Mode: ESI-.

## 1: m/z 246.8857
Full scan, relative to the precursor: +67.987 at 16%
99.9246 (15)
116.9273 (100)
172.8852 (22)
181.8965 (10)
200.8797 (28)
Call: Likely inorganic or metal-containing ion. (p = 0.80). Retention time: 4.6 min. CE 40.

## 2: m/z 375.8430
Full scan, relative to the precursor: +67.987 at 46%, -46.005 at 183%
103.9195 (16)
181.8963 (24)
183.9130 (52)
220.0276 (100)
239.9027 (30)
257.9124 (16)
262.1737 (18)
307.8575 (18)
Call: Likely inorganic or metal-containing ion. (p = 0.65). Retention time: 4.6 min. CE 40.

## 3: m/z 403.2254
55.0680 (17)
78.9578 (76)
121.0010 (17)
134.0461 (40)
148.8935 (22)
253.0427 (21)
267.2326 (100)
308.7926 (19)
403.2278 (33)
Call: Ion C20H36O6P-, likely [M-H]- of C20H37O6P; structure open. This scan alone may not settle the call. (p = 0.72) The spectrum may be mixed. Retention time: 4.6 min. CE 40.
Candidates for C20H37O6P [M-H]-, with the chance of each: 0.34 CCCCCCC1CC1CCCCCCCC(=O)OCC1COP(=O)(O)O1; 0.66 something else
Peaks: m/z 78.9578 O3P-; m/z 267.2326 C17H31O2-; m/z 403.2278 precursor

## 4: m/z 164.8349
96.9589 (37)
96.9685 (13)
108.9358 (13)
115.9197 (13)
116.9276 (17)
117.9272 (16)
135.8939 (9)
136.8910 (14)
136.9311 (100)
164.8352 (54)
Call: Likely inorganic or metal-containing ion. (p = 0.80) The spectrum may be mixed. Retention time: 4.6 min. CE 40.

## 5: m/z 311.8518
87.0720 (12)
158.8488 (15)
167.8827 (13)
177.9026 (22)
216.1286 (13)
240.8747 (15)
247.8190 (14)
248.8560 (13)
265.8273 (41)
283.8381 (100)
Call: Likely inorganic or metal-containing ion. (p = 0.80) The spectrum may be mixed. Retention time: 4.6 min. CE 40.

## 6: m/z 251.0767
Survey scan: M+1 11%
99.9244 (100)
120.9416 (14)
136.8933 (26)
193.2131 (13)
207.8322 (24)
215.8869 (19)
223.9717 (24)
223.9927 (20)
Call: Likely inorganic or metal-containing ion. (p = 0.80). Retention time: 4.6 min. CE 40.

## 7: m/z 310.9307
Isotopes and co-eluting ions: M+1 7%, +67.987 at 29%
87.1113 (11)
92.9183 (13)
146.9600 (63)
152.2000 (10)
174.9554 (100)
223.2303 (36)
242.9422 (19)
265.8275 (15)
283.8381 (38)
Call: Likely inorganic or metal-containing ion. (p = 0.80). Retention time: 4.6 min. CE 40.

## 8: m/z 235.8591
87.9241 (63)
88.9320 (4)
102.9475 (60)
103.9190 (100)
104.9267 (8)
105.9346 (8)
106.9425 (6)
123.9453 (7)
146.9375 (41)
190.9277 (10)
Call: Likely inorganic or metal-containing ion. (p = 0.80) The spectrum may be mixed. Retention time: 4.6 min. CE 40.

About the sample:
Organism or sample type: Edwardsiella tarda
Mass spectrometer: Agilent 6470A
Strain: ATCC 15947
Time: 5 h
Medium: M9 minimal medium
Material: Bacterial cells
Treatment: control (no arginine)
Sample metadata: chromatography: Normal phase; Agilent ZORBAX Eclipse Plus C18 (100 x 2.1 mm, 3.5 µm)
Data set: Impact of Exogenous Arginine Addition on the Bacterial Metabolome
